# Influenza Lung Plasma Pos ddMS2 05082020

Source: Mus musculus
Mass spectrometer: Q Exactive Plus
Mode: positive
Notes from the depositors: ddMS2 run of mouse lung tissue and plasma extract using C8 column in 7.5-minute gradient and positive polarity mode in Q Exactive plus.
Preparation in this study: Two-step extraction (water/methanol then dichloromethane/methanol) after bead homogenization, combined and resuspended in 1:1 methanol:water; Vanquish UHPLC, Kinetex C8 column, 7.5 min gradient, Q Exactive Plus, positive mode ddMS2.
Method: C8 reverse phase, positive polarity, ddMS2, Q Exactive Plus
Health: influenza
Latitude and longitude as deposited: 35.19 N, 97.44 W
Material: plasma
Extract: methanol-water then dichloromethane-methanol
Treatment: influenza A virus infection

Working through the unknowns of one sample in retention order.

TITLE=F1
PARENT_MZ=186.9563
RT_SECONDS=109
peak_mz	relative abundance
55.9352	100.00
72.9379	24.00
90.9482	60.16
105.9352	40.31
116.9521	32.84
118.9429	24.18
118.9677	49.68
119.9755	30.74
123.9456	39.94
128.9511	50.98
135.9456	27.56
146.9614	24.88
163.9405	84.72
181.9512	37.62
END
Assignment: Likely inorganic or metal-containing ion. Confidence 0.80.

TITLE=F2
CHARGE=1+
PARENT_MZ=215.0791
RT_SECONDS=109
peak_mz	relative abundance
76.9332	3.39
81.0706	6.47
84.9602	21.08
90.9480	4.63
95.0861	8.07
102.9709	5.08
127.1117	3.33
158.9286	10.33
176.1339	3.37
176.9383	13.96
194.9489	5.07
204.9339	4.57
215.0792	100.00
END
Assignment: Fragments with one fitting formula: 95.0861 C7H11+, 81.0706 C6H9+. Formula: undetermined. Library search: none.

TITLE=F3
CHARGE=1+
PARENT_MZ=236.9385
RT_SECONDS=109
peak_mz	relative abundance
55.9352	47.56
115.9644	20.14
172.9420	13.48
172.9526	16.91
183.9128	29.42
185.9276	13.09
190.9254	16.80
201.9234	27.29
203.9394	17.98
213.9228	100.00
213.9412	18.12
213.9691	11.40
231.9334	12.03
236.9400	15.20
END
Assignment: Likely inorganic or metal-containing ion. Confidence 0.80.

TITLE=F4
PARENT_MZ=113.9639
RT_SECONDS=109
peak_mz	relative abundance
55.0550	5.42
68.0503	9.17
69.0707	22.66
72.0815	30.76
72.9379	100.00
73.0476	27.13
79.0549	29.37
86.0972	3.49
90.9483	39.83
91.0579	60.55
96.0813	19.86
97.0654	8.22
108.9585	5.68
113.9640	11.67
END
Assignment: Reads as iron adduct ion (FeC2H4NO+). Confidence 0.97.

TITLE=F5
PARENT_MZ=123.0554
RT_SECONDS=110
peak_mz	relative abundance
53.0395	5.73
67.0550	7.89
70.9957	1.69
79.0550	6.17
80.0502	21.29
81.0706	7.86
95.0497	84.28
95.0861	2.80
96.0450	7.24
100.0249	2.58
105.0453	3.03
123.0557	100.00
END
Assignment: Likely formula C6H6N2O ([M+H]+, ion C6H7N2O+).

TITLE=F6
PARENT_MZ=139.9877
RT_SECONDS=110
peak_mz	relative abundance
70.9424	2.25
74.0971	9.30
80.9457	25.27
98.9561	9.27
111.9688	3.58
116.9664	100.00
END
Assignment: Likely inorganic or metal-containing ion. Confidence 0.80.

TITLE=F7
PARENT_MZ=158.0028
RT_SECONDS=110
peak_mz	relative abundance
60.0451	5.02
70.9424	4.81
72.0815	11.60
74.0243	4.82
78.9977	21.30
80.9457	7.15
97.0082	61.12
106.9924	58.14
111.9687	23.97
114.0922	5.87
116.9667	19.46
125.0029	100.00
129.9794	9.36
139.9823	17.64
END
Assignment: Formula: undetermined. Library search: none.

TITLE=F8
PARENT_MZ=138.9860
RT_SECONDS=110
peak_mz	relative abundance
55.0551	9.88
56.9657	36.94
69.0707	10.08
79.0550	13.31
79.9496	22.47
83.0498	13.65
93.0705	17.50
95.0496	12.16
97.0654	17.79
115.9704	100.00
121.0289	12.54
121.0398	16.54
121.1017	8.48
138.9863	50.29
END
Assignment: Formula: undetermined. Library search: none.

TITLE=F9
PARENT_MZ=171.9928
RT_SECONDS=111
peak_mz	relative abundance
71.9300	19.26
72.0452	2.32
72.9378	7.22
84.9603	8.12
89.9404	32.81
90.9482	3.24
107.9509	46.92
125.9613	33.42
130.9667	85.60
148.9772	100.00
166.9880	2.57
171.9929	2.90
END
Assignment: Likely inorganic or metal-containing ion. Confidence 0.80.

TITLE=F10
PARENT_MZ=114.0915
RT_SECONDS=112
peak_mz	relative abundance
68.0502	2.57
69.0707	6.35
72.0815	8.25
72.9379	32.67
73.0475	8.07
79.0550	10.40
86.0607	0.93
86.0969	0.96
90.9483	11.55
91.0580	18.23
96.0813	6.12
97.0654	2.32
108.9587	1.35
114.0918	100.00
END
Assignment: Ion formula C6H12NO+; adduct and structure open. This scan alone may not settle the call.

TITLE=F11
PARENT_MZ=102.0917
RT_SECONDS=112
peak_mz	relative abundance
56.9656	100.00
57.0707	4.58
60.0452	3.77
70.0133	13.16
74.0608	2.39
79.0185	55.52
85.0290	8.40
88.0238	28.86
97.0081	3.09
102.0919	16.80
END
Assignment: Ion formula probably C5H12NO+. May be an in-source fragment. Some main peaks are unassigned, so the spectrum may be mixed.

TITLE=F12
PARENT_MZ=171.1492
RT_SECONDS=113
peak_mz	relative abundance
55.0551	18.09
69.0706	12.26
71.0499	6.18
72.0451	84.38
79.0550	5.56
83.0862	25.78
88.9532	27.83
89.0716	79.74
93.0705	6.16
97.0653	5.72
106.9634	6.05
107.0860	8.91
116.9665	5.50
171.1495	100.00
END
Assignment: Likely formula C9H18N2O ([M+H]+, ion C9H19N2O+). Confidence 0.89.
Possible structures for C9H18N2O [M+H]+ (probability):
- 3-Cyclohexyl-1,1-dimethylurea, CN(C)C(=O)NC1CCCCC1 (0.39)
- none of these (0.61)
Assigned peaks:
- 171.1495: C9H19N2O+ (precursor)
- 107.0860: C8H11+
- 97.0653: C6H9O+
- 93.0705: C7H9+
- 89.0716: C3H9N2O+
- 83.0862: C6H11+
- 79.0550: C6H7+
- 72.0451: C3H6NO+
- 71.0499: C4H7O+
- 69.0706: C5H9+
- 55.0551: C4H7+

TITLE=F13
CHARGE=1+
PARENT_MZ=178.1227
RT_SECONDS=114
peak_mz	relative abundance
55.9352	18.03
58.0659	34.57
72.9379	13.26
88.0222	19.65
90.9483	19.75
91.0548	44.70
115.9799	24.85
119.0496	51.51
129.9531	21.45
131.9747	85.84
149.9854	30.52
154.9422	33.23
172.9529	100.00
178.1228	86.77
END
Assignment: Ion formula C11H16NO+; adduct and structure open. This scan alone may not settle the call. Some main peaks are unassigned, so the spectrum may be mixed.

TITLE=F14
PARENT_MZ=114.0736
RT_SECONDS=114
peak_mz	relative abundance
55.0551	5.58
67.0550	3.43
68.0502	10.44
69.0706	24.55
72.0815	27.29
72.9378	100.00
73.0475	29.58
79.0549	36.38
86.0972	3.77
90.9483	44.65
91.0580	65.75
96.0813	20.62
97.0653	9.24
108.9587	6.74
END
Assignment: Formula: undetermined. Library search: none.

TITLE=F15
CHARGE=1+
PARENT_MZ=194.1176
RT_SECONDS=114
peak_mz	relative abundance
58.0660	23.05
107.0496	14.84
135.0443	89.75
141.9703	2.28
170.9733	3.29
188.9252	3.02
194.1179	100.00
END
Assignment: Likely formula C11H16NO2 ([M]+, ion C11H16NO2+). Confidence 0.88.
Possible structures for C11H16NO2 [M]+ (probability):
- (4-carboxyphenyl)methyl-trimethylazanium, C[N+](C)(C)Cc1ccc(C(=O)O)cc1 (0.57)
- (3-carboxyphenyl)methyl-trimethylazanium, C[N+](C)(C)Cc1cccc(C(=O)O)c1 (0.06)
- none of these (0.37)
Assigned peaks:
- 194.1179: C11H16NO2+ (precursor)
- 135.0443: C8H7O2+
- 107.0496: C7H7O+
- 58.0660: C3H8N+

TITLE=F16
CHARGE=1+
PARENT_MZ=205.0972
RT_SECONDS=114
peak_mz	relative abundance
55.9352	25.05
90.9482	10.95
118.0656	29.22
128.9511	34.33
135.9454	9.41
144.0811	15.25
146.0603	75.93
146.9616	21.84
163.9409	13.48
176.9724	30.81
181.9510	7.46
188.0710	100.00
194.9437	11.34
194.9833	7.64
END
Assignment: Likely Tryptophan, NC(Cc1c[nH]c2ccccc12)C(=O)O (C11H12N2O2, [M+H]+). Likely class: Indoles and derivatives. Confidence 0.80.
Possible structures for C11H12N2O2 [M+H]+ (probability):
- Tryptophan, NC(Cc1c[nH]c2ccccc12)C(=O)O (0.80)
- none of these (0.20)
Assigned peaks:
- 188.0710: C11H10NO2+
- 146.0603: C9H8NO+
- 144.0811: C10H10N+
- 118.0656: C8H8N+ (*c1c[nH]c2ccccc12)

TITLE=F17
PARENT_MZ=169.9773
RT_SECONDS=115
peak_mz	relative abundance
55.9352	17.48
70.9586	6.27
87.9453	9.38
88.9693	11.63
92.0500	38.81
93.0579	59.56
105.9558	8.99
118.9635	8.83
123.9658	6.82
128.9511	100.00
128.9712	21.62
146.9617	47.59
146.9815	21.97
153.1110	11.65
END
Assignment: Likely inorganic or metal-containing ion. Confidence 0.80.

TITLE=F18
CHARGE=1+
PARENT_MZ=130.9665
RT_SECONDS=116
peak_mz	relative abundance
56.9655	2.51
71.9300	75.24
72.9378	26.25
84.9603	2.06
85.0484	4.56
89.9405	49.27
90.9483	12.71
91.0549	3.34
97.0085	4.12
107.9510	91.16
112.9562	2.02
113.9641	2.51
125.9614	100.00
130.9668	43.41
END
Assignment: Likely inorganic or metal-containing ion. Confidence 0.80.

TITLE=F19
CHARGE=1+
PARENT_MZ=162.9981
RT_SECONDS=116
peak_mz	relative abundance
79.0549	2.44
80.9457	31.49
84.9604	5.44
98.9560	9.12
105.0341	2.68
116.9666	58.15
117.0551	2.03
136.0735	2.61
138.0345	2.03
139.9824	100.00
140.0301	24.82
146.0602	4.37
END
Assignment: Likely inorganic or metal-containing ion. This scan alone may not settle the call. Confidence 0.78.

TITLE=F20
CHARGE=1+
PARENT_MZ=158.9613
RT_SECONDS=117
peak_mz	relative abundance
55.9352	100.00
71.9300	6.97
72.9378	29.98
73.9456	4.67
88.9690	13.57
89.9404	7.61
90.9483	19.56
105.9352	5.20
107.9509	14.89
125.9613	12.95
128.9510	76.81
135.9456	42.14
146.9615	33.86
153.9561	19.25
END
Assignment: Likely inorganic or metal-containing ion. Confidence 0.80.

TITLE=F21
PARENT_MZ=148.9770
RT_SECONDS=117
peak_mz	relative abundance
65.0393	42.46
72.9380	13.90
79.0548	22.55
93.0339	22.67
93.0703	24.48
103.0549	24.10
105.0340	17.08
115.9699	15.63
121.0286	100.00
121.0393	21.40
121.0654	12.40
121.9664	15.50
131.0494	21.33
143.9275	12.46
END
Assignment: Mass differences fit HCN to 121.9664. Formula: undetermined. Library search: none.

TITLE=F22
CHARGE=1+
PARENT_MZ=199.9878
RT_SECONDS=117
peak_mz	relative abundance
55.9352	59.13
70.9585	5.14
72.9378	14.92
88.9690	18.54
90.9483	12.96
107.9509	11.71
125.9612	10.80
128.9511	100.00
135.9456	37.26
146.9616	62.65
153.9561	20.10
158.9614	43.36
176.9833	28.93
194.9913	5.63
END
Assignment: Likely inorganic or metal-containing ion. Confidence 0.80.

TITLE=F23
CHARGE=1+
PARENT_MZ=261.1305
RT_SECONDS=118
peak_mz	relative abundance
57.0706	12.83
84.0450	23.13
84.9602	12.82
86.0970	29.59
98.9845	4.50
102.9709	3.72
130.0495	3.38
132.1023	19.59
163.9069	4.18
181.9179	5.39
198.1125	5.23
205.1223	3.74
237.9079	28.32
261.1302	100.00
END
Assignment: Likely inorganic or metal-containing ion. This scan alone may not settle the call. Confidence 0.78.

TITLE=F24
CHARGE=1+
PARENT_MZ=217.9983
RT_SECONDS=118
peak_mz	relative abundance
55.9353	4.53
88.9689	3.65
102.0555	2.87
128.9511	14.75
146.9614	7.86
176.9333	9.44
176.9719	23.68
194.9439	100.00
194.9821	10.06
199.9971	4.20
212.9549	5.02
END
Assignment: Likely inorganic or metal-containing ion. Confidence 0.80.

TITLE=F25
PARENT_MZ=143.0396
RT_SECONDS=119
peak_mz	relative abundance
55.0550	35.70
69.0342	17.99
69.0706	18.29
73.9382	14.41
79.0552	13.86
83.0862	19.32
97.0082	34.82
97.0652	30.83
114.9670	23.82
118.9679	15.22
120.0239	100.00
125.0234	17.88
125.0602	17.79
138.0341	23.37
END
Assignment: Fragments with one fitting formula: 79.0552 C6H7+, 69.0706 C5H9+, 69.0342 C4H5O+, 55.0550 C4H7+. Formula: undetermined. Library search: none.

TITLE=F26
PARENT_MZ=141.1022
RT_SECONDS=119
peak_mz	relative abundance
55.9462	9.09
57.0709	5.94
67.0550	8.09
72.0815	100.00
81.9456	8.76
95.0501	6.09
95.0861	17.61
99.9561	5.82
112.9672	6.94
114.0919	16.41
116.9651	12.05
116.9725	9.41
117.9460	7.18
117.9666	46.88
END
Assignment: Likely formula C7H12N2O ([M+H]+, ion C7H13N2O+). Confidence 0.83.
Assigned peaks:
- 114.0919: C6H12NO+
- 95.0501: C6H7O+
- 72.0815: C4H10N+
- 67.0550: C5H7+
- 57.0709: C4H9+

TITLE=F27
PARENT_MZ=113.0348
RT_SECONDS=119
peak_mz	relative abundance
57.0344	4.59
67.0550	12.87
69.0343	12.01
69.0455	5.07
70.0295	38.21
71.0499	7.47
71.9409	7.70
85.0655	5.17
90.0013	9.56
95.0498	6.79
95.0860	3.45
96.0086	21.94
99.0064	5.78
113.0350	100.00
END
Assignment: Tentatively Uracil, O=c1cc[nH]c(=O)[nH]1 (C4H4N2O2, [M+H]+). Likely class: Diazines. Confidence 0.54.
Possible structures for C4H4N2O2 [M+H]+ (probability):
- Uracil, O=c1cc[nH]c(=O)[nH]1 (0.54)
- none of these (0.46)
Assigned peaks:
- 113.0350: C4H5N2O2+ (precursor)
- 96.0086: C4H2NO2+
- 70.0295: C3H4NO+
- 69.0455: C3H5N2+
- 57.0344: C3H5O+

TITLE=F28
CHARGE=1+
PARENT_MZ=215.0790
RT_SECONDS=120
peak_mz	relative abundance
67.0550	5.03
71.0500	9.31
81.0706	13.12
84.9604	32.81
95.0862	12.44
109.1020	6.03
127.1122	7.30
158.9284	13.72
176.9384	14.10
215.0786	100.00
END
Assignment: Fragments with one fitting formula: 95.0862 C7H11+, 81.0706 C6H9+, 71.0500 C4H7O+, 67.0550 C5H7+. Formula: undetermined. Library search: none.

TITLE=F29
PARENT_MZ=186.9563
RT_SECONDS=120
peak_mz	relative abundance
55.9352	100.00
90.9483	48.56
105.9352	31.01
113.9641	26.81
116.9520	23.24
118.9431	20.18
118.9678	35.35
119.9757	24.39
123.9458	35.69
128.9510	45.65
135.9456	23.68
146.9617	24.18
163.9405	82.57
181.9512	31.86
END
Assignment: Likely inorganic or metal-containing ion. Confidence 0.80.
